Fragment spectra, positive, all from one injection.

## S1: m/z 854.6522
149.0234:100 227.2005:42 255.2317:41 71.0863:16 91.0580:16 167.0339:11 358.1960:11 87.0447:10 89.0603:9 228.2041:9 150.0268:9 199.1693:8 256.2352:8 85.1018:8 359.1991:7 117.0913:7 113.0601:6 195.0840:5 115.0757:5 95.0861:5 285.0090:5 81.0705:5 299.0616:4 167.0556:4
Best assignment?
Best ion formula, uncertain: C52H88NO8+. This ion alone may not settle the call. RT 48.9 min.
Peaks: 71.0863: C5H11+ | 81.0705: C6H9+ | 85.1018: C6H13+ | 87.0447: C4H7O2+ | 95.0861: C7H11+ | 113.0601: C6H9O2+ | 115.0757: C6H11O2+ | 117.0913: C6H13O2+ | 167.0339: C8H7O4+ | 167.0556: C5H11O6+ | 199.1693: C12H23O2+ | 227.2005: C14H27O2+ | 255.2317: C16H31O2+ | 359.1991: C25H27O2+

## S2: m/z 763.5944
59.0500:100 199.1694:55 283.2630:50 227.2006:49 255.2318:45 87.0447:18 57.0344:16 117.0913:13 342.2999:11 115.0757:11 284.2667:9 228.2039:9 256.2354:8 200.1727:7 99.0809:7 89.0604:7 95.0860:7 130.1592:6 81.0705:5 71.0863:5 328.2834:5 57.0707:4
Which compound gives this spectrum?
Best ion formula, uncertain: C42H83O11+. This ion alone may not settle the call. RT 49.3 min.
Peaks: 57.0344: C3H5O+ | 57.0707: C4H9+ | 59.0500: C3H7O+ | 71.0863: C5H11+ | 81.0705: C6H9+ | 87.0447: C4H7O2+ | 95.0860: C7H11+ | 99.0809: C6H11O+ | 115.0757: C6H11O2+ | 117.0913: C6H13O2+ | 199.1694: C12H23O2+ | 227.2006: C14H27O2+ | 255.2318: C16H31O2+ | 283.2630: C18H35O2+

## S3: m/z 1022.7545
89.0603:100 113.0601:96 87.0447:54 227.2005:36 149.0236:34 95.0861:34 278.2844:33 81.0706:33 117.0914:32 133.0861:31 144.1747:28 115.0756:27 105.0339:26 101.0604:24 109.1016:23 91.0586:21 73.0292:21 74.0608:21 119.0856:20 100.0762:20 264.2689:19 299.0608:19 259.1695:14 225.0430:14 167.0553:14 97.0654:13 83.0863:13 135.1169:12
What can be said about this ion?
Best ion formula, uncertain: C51H108NO18+. This spectrum alone may not be enough to confirm it. RT 48.7 min.
Peaks: 73.0292: C3H5O2+ | 81.0706: C6H9+ | 83.0863: C6H11+ | 87.0447: C4H7O2+ | 89.0603: C4H9O2+ | 95.0861: C7H11+ | 97.0654: C6H9O+ | 101.0604: C5H9O2+ | 105.0339: C7H5O+ | 109.1016: C8H13+ | 113.0601: C6H9O2+ | 115.0756: C6H11O2+ | 117.0914: C6H13O2+ | 119.0856: C9H11+ | 135.1169: C10H15+ | 167.0553: C5H11O6+ | 227.2005: C14H27O2+ | 259.1695: C17H23O2+ | 264.2689: C18H34N+ | 278.2844: C19H36N+

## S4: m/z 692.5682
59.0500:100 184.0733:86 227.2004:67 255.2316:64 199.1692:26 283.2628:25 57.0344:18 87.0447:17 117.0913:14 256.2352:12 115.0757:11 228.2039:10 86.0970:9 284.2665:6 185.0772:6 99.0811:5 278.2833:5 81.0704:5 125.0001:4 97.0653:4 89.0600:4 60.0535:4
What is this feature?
Fragments with one fitting formula: 87.0447 C4H7O2+, 86.0970 C5H12N+, 59.0500 C3H7O+, 57.0344 C3H5O+. RT 50.5 min.

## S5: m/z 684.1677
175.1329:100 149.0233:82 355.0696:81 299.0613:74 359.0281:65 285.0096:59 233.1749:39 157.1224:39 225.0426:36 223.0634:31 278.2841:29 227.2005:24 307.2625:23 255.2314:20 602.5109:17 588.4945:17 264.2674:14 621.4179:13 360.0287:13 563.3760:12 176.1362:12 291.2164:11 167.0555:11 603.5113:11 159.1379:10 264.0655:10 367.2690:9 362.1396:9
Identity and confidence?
Likely siloxane background ion. RT 49.0 min.

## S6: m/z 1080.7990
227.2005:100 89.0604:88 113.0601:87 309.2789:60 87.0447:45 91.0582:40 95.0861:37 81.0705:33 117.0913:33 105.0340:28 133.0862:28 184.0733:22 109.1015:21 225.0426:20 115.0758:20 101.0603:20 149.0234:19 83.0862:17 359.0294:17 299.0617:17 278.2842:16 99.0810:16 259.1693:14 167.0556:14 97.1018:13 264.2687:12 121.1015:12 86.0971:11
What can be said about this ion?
Fragments with one fitting formula: 97.1018 C7H13+, 89.0604 C4H9O2+, 87.0447 C4H7O2+, 86.0971 C5H12N+, 83.0862 C6H11+, 81.0705 C6H9+. RT 49.5 min.

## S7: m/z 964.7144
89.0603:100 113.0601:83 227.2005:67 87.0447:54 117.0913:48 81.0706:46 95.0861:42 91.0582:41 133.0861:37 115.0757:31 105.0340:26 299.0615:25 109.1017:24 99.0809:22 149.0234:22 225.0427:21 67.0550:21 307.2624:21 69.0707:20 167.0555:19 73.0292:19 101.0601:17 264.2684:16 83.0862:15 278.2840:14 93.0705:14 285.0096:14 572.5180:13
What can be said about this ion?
Best ion formula, uncertain: C48H102NO17+. This spectrum alone may not be enough to confirm it. RT 49.4 min.
Peaks: 67.0550: C5H7+ | 69.0707: C5H9+ | 73.0292: C3H5O2+ | 81.0706: C6H9+ | 83.0862: C6H11+ | 87.0447: C4H7O2+ | 89.0603: C4H9O2+ | 93.0705: C7H9+ | 95.0861: C7H11+ | 99.0809: C6H11O+ | 101.0601: C5H9O2+ | 105.0340: C7H5O+ | 109.1017: C8H13+ | 113.0601: C6H9O2+ | 115.0757: C6H11O2+ | 117.0913: C6H13O2+ | 167.0555: C5H11O6+ | 227.2005: C14H27O2+ | 264.2684: C18H34N+ | 278.2840: C19H36N+ | 285.0096: C7H9O12+ | 307.2624: C20H35O2+

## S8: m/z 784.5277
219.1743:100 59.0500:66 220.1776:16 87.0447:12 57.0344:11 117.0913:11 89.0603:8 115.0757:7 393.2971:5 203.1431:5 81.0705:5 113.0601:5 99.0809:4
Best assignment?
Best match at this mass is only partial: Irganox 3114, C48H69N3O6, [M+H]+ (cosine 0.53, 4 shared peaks). Fragments with one fitting formula: 89.0603 C4H9O2+, 87.0447 C4H7O2+, 59.0500 C3H7O+, 57.0344 C3H5O+. RT 49.9 min.

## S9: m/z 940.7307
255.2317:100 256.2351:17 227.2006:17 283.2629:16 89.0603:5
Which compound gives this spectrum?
Tentatively CCCCCCCCCCCCCCCC(=O)OCCOCCOCCOCCOCCOCCOCCOCCOCCOCCOCCOC(=O)CCCCCCCCCCC or a related isomer (C50H98O14, [M+NH4]+). A better scan would help confirm this. RT 50.4 min.
Peaks: 227.2006: C14H27O2+ | 255.2317: C16H31O2+ | 283.2629: C18H35O2+
Structure candidates for C50H98O14 [M+NH4]+, most likely first: 0.57 CCCCCCCCCCCCCCCC(=O)OCCOCCOCCOCCOCCOCCOCCOCCOCCOCCOCCOC(=O)CCCCCCCCCCC | 0.43 none of these

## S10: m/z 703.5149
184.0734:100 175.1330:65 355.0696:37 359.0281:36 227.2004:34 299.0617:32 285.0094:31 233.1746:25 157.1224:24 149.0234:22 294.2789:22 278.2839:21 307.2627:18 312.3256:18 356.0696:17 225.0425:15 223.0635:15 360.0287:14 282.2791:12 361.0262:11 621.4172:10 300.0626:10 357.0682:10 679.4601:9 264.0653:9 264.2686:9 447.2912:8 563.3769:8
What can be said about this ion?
Likely siloxane background ion. RT 49.3 min.

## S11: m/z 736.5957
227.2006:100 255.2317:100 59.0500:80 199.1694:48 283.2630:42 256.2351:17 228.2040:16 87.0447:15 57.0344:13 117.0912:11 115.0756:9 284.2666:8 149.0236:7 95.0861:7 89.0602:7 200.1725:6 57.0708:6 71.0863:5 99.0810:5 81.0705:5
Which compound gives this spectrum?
Likely formula C40H78O10 ([M+NH4]+, ion C40H82NO10+). A better scan would help confirm this. RT 49.8 min.
Peaks: 57.0344: C3H5O+ | 57.0708: C4H9+ | 59.0500: C3H7O+ | 71.0863: C5H11+ | 81.0705: C6H9+ | 87.0447: C4H7O2+ | 95.0861: C7H11+ | 99.0810: C6H11O+ | 115.0756: C6H11O2+ | 117.0912: C6H13O2+ | 199.1694: C12H23O2+ | 227.2006: C14H27O2+ | 255.2317: C16H31O2+ | 283.2630: C18H35O2+
Structure candidates for C40H78O10 [M+NH4]+, most likely first: 0.15 CCCCCCCCCCCCCC(=O)OCCOCCOCCOCCOCCOCCOCCOC(=O)CCCCCCCCCCC (in silico) | 0.85 none of these

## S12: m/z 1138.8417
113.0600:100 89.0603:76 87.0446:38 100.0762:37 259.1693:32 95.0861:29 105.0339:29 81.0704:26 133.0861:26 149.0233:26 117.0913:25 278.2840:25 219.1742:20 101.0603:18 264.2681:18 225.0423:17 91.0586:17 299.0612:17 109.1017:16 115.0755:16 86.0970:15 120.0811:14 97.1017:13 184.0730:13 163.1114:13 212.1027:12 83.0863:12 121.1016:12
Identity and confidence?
Best ion formula, uncertain: C57H120NO20+. This spectrum alone may not be enough to confirm it. RT 49.4 min.
Peaks: 81.0704: C6H9+ | 83.0863: C6H11+ | 87.0446: C4H7O2+ | 89.0603: C4H9O2+ | 95.0861: C7H11+ | 97.1017: C7H13+ | 101.0603: C5H9O2+ | 105.0339: C7H5O+ | 109.1017: C8H13+ | 113.0600: C6H9O2+ | 115.0755: C6H11O2+ | 117.0913: C6H13O2+ | 121.1016: C9H13+ | 163.1114: C11H15O+ | 219.1742: C15H23O+ | 225.0423: C10H9O6+ | 259.1693: C17H23O2+ | 264.2681: C18H34N+ | 278.2840: C19H36N+

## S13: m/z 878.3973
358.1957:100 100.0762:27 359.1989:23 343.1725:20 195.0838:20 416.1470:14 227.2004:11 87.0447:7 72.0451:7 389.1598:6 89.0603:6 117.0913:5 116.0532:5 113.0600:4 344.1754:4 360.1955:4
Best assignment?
Fragments with one fitting formula: 89.0603 C4H9O2+, 87.0447 C4H7O2+, 72.0451 C3H6NO+. RT 49.0 min.

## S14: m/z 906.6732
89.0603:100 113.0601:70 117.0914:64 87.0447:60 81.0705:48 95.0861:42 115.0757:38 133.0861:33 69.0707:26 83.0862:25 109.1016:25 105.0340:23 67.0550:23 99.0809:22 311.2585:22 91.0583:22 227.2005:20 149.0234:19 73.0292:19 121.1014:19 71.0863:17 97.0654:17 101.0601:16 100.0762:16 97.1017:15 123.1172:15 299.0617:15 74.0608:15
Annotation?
Fragments with one fitting formula: 97.1017 C7H13+, 89.0603 C4H9O2+, 87.0447 C4H7O2+, 83.0862 C6H11+, 81.0705 C6H9+, 74.0608 C3H8NO+, 73.0292 C3H5O2+, 71.0863 C5H11+, 69.0707 C5H9+, 67.0550 C5H7+. RT 50.0 min.

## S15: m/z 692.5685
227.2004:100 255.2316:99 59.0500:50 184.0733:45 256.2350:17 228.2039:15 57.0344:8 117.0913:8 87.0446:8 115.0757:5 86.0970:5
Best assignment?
Candidate ion formulas, none certain: C38H78NO9+ (score 0.47, explains 84%). Fragments with one fitting formula: 87.0446 C4H7O2+, 59.0500 C3H7O+, 57.0344 C3H5O+. RT 50.0 min.

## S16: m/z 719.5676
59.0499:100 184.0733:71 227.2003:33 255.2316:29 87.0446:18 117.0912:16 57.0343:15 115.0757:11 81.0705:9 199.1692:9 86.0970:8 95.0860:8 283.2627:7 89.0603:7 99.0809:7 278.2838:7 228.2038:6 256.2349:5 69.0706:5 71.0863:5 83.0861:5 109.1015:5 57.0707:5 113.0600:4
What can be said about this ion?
Fragments with one fitting formula: 89.0603 C4H9O2+, 87.0446 C4H7O2+, 86.0970 C5H12N+, 81.0705 C6H9+, 71.0863 C5H11+, 69.0706 C5H9+, 59.0499 C3H7O+, 57.0343 C3H5O+. RT 50.2 min.

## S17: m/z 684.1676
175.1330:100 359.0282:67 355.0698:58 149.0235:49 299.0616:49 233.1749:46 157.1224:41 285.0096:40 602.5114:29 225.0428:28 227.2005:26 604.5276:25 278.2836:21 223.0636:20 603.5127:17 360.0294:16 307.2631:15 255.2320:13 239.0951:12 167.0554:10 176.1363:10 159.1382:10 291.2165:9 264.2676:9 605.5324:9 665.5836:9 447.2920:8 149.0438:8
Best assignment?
Likely siloxane background ion. RT 49.4 min.

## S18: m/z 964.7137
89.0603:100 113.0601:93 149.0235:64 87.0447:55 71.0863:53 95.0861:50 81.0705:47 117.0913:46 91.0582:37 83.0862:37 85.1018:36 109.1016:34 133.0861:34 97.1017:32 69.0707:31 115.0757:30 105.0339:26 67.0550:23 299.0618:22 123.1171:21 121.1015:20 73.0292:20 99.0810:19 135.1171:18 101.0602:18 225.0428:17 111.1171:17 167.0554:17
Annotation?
Best ion formula, uncertain: C48H102NO17+. This spectrum alone may not be enough to confirm it. RT 50.1 min.
Peaks: 67.0550: C5H7+ | 69.0707: C5H9+ | 71.0863: C5H11+ | 73.0292: C3H5O2+ | 81.0705: C6H9+ | 83.0862: C6H11+ | 85.1018: C6H13+ | 87.0447: C4H7O2+ | 89.0603: C4H9O2+ | 95.0861: C7H11+ | 97.1017: C7H13+ | 99.0810: C6H11O+ | 101.0602: C5H9O2+ | 105.0339: C7H5O+ | 109.1016: C8H13+ | 111.1171: C8H15+ | 113.0601: C6H9O2+ | 115.0757: C6H11O2+ | 117.0913: C6H13O2+ | 121.1015: C9H13+ | 123.1171: C9H15+ | 135.1171: C10H15+ | 167.0554: C5H11O6+
Structure candidates for C48H98O17 [M+NH4]+, most likely first: 0.10 CCCCCCCCCCOCC(C)OCC(C)OCC(C)OCC(C)OCC(C)OCC(C)OCCOCCOCCOCCOCCOCCOCCOCCOCCOCCO (in silico) | 0.90 none of these

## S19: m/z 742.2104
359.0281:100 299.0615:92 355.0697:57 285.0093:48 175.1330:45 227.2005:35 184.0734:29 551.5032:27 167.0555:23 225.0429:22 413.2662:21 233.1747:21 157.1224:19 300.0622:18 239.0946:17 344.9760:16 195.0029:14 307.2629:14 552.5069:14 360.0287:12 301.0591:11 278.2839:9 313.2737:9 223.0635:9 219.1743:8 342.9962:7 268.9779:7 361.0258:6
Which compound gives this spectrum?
Likely siloxane background ion. RT 49.9 min.

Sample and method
Organism: Theonella swinhoei
MS platform: Q Exactive
This injection: strain: yellow chemotype
Dataset: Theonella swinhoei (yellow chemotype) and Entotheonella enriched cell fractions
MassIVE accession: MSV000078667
